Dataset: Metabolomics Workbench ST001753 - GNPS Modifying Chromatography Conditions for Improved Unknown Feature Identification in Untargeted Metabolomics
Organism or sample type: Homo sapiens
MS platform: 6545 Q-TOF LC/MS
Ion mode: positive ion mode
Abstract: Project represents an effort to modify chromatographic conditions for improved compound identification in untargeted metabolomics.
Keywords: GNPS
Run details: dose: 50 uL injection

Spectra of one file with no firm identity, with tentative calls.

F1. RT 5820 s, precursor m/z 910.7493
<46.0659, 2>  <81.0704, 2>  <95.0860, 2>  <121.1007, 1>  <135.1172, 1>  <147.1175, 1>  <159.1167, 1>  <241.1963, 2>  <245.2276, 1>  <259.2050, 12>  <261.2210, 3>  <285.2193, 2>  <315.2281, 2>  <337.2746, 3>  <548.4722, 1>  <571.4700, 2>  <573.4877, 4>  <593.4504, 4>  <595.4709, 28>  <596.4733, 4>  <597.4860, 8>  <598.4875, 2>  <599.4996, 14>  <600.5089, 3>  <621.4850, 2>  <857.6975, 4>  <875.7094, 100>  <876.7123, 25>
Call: Ion formula probably C57H100NO7+.
Peak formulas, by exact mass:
875.7094: C57H95O6+ (H2O + NH3 lost)
597.4860: C39H65O4+
595.4709: C39H63O4+
259.2050: C18H27O+

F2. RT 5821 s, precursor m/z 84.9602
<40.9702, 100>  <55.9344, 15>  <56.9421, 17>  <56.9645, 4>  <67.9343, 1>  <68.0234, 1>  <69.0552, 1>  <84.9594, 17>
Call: Reads as inorganic or metal-containing ion.

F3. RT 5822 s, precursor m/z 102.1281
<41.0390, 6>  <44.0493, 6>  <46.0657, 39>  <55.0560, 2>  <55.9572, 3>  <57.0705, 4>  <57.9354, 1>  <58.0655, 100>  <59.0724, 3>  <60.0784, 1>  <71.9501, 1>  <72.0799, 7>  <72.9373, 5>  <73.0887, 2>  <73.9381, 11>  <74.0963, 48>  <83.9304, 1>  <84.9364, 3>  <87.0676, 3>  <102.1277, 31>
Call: Likely Triethylamine, CCN(CC)CC (C6H15N, [M+H]+). Likely class: Organonitrogen compounds.
Peak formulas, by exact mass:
102.1277: C6H16N+ (precursor)
74.0963: C4H12N+ (C2H4 lost)
72.0799: C4H10N+ (C2H6 lost)
58.0655: C3H8N+ (C3H8 lost)
57.0705: C4H9+ (C2H7N lost)
46.0657: C2H8N+ (C4H8 lost)
44.0493: C2H6N+ (C4H10 lost)
41.0390: C3H5+ (C3H11N lost)
Structure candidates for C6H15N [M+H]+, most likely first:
Triethylamine, CCN(CC)CC (80%)
not listed (20%)

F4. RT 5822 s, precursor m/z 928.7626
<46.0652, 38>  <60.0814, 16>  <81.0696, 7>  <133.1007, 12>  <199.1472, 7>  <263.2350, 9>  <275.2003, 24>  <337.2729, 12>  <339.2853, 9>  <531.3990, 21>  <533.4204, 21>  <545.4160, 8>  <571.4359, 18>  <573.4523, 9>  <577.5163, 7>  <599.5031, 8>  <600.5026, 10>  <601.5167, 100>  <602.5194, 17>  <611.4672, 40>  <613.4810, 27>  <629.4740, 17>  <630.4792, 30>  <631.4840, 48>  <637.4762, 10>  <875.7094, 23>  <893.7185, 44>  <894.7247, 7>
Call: Ion formula probably C57H102NO8+.
Peak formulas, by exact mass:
875.7094: C57H95O6+ (2 H2O + NH3 lost)
613.4810: C39H65O5+
611.4672: C39H63O5+
601.5167: C39H69O4+
599.5031: C39H67O4+
577.5163: C37H69O4+
573.4523: C36H61O5+
571.4359: C36H59O5+
533.4204: C33H57O5+
337.2729: C21H37O3+
275.2003: C18H27O2+
199.1472: C15H19+
133.1007: C10H13+
81.0696: C6H9+

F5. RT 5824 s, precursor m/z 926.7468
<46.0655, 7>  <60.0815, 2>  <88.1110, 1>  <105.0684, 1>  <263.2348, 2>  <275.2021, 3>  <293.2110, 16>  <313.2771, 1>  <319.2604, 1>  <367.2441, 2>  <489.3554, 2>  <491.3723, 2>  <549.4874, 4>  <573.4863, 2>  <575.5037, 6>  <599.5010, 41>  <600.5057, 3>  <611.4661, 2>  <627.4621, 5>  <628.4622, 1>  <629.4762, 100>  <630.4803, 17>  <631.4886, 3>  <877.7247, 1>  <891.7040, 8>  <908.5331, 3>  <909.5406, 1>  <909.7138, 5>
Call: Ion formula probably C57H100NO8+.
Peak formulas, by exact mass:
909.7138: C57H97O8+ (NH3 lost)
891.7040: C57H95O7+ (H2O + NH3 lost)
629.4762: C39H65O6+
627.4621: C39H63O6+
599.5010: C39H67O4+
575.5037: C37H67O4+
549.4874: C35H65O4+
293.2110: C18H29O3+

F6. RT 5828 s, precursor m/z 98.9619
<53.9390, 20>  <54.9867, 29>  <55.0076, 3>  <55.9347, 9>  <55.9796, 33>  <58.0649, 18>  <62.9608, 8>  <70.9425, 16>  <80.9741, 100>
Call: Reads as inorganic or metal-containing ion.

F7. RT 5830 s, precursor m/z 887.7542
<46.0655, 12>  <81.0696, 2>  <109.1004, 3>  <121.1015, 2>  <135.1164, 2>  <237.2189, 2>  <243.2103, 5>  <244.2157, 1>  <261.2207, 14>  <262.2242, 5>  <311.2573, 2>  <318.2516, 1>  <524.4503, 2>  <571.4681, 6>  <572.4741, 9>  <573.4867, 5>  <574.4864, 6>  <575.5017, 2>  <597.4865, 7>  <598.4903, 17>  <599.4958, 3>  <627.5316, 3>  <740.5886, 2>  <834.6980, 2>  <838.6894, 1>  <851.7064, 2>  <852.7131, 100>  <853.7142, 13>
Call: The ion is C55H100NO7+. What was isolated is the M+1 isotope of that ion.

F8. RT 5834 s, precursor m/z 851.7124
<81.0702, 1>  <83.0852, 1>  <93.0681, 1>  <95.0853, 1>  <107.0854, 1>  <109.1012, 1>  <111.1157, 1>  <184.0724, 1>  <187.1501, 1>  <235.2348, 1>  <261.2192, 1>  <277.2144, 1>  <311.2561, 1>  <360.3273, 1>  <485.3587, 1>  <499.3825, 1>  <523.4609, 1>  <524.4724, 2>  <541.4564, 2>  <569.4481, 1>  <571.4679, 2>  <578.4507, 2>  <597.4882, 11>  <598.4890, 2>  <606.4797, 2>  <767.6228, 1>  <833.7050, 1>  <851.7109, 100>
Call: Ion formula probably C55H95O6+.

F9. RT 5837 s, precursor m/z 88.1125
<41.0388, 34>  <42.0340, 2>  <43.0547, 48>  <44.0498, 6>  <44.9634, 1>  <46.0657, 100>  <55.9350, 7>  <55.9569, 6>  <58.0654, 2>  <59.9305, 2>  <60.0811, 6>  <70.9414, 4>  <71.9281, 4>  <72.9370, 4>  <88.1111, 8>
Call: C5H14N+; most likely C5H13N as [M+H]+. No structure assigned.
Peak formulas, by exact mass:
88.1111: C5H14N+ (precursor)
60.0811: C3H10N+ (C2H4 lost)
46.0657: C2H8N+ (C3H6 lost)
44.0498: C2H6N+ (C3H8 lost)
43.0547: C3H7+ (C2H7N lost)
41.0388: C3H5+ (C2H9N lost)
Structure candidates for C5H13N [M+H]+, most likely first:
N-ethylpropan-1-amine, CCCNCC (16%)
N,N-dimethylpropan-1-amine, CCCN(C)C (8%)
N-ethylpropan-2-amine, CCNC(C)C (4%)
methanidyl-methyl-propan-2-ylazanium, [CH2-][NH+](C)C(C)C (3%)
not listed (69%)

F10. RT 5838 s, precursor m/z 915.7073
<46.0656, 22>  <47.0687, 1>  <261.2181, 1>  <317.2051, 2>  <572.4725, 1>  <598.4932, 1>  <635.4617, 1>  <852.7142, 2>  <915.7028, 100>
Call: Ion formula probably C57H96NaO7+.

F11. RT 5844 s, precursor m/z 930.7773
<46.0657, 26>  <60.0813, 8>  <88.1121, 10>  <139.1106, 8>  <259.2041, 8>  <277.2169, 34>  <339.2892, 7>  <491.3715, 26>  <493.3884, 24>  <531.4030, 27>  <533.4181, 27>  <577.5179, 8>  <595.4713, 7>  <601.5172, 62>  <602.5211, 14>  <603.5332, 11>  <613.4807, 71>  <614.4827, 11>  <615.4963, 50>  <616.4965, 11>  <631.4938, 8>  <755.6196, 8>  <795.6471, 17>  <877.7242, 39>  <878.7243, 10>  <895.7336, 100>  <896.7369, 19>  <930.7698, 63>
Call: The ion is C57H104NO8+.
Peak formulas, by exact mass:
930.7698: C57H104NO8+ (precursor)
878.7243: C56H96NO6+ (CH8O2 lost)
877.7242: C57H97O6+ (2 H2O + NH3 lost)
755.6196: C48H83O6+
631.4938: C39H67O6+
615.4963: C39H67O5+
613.4807: C39H65O5+
603.5332: C39H71O4+
601.5172: C39H69O4+
577.5179: C37H69O4+
533.4181: C33H57O5+
531.4030: C33H55O5+
493.3884: C30H53O5+
491.3715: C30H51O5+
339.2892: C21H39O3+
277.2169: C18H29O2+
139.1106: C9H15O+

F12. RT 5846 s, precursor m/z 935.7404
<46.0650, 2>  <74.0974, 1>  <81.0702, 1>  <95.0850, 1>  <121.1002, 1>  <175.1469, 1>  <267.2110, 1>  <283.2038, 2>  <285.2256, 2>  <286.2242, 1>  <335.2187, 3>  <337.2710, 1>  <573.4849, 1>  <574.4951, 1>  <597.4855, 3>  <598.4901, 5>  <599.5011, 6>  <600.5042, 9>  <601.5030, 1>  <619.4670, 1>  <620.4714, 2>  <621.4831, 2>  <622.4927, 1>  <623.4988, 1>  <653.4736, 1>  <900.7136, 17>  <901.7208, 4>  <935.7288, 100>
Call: Small ions: 95.0850 C7H11+, 81.0702 C6H9+, 46.0650 C2H8N+. No formula scored well. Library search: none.

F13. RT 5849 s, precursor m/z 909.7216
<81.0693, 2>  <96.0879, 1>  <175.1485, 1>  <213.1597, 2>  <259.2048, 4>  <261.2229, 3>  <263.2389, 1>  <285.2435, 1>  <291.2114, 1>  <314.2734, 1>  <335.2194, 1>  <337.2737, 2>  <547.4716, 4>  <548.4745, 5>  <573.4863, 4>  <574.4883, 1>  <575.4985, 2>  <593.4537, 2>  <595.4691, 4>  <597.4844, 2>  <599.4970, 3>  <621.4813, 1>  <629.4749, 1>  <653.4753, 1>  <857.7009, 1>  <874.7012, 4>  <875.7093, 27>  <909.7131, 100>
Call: Ion formula probably C55H98NaO8+.

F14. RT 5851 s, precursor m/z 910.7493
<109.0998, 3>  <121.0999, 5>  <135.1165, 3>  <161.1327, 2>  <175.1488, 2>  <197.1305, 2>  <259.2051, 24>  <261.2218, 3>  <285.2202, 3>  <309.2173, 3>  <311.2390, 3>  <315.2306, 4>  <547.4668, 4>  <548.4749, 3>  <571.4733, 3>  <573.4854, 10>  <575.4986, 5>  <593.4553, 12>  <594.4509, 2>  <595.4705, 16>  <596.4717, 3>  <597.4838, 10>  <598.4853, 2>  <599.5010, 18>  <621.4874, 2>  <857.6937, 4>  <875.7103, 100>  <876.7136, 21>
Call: Ion formula probably C57H100NO7+.
Peak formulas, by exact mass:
875.7103: C57H95O6+ (H2O + NH3 lost)
599.5010: C39H67O4+
595.4705: C39H63O4+
593.4553: C39H61O4+
573.4854: C37H65O4+
315.2306: C21H31O2+
259.2051: C18H27O+

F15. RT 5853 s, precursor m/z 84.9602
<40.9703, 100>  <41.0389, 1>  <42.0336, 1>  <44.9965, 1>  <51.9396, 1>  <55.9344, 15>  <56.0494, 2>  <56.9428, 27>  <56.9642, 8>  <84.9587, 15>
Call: Reads as inorganic or metal-containing ion.

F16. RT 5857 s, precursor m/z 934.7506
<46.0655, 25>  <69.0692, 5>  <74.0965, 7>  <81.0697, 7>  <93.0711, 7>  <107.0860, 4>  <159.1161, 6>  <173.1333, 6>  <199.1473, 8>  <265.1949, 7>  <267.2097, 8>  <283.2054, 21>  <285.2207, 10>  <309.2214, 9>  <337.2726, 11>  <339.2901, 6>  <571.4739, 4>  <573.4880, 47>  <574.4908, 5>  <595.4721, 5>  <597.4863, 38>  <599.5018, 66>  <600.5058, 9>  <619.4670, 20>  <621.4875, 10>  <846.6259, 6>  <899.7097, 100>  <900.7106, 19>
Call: Ion formula probably C57H101NNaO7+. Another ion of the same compound would help confirm this.
Peak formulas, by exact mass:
621.4875: C41H65O4+
619.4670: C39H64NaO4+
595.4721: C39H63O4+
573.4880: C37H65O4+
339.2901: C21H39O3+
337.2726: C21H37O3+
309.2214: C22H29O+
285.2207: C20H29O+
283.2054: C20H27O+
267.2097: C20H27+
265.1949: C20H25+
199.1473: C15H19+
159.1161: C12H15+
107.0860: C8H11+
81.0697: C6H9+
74.0965: C4H12N+
69.0692: C5H9+
46.0655: C2H8N+

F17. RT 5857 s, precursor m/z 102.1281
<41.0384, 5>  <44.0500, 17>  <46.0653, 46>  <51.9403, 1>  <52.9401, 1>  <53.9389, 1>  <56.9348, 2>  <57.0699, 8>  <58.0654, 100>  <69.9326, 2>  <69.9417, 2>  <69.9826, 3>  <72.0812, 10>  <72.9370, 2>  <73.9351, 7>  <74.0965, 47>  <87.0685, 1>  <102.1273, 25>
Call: Likely Triethylamine, CCN(CC)CC (C6H15N, [M+H]+).
Peak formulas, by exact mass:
102.1273: C6H16N+ (precursor)
74.0965: C4H12N+ (C2H4 lost)
72.0812: C4H10N+ (C2H6 lost)
58.0654: C3H8N+ (C3H8 lost)
57.0699: C4H9+ (C2H7N lost)
46.0653: C2H8N+ (C4H8 lost)
44.0500: C2H6N+ (C4H10 lost)
41.0384: C3H5+ (C3H11N lost)
Structure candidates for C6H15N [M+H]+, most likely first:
Triethylamine, CCN(CC)CC (80%)
not listed (20%)

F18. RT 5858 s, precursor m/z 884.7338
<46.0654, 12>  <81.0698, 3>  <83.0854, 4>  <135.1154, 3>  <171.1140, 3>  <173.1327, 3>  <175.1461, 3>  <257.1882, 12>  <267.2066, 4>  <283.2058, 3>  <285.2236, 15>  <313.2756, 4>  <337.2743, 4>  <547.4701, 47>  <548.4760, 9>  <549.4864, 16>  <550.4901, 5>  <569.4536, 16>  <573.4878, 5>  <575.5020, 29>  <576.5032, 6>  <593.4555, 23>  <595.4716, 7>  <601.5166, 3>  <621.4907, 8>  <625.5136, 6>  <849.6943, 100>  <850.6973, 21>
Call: Neutral losses: H2O + NH3 to 849.6943. Small ions: 46.0654 C2H8N+. No formula scored well. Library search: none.

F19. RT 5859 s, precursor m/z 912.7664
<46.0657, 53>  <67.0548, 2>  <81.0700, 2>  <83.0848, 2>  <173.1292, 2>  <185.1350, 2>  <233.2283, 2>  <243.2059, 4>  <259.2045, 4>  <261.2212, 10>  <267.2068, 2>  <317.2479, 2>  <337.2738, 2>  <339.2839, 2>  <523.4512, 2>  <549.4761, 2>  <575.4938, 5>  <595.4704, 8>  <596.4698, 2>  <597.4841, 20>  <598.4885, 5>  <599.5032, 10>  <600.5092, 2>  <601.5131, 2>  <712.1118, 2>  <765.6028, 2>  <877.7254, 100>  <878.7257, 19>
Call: Ion formula probably C57H102NO7+.
Peak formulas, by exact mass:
877.7254: C57H97O6+ (H2O + NH3 lost)
599.5032: C39H67O4+
595.4704: C39H63O4+
261.2212: C18H29O+
